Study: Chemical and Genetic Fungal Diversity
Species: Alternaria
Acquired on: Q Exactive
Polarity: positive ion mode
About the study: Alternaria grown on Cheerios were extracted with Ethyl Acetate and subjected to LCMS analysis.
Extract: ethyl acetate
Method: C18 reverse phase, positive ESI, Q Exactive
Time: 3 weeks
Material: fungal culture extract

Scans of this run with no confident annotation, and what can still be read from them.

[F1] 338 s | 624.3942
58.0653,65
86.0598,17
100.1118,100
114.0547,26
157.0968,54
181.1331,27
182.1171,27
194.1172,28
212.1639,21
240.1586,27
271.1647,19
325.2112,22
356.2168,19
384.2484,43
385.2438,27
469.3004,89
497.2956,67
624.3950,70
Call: Tentatively CCC(C)C1NC(=O)C2CCCN2C(=O)C(CC(C)(C)O)OC(=O)CCNC(=O)C(C)N(C)C(=O)C(C(C)CC)N(C)C1=O or a related isomer (C31H53N5O8, [M+H]+).

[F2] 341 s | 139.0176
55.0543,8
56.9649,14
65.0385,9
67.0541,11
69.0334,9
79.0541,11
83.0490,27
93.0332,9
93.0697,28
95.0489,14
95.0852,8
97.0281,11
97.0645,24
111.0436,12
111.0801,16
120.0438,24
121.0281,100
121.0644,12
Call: Likely calcium adduct ion: CaC4H7N2O+. A better scan would help confirm this.

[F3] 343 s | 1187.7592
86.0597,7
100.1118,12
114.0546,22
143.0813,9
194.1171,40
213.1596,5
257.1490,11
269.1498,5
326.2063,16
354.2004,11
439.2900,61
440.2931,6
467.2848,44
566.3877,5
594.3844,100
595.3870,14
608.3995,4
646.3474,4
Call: Best ion formula, uncertain: C60H103N10O14+. A better scan would help confirm this.
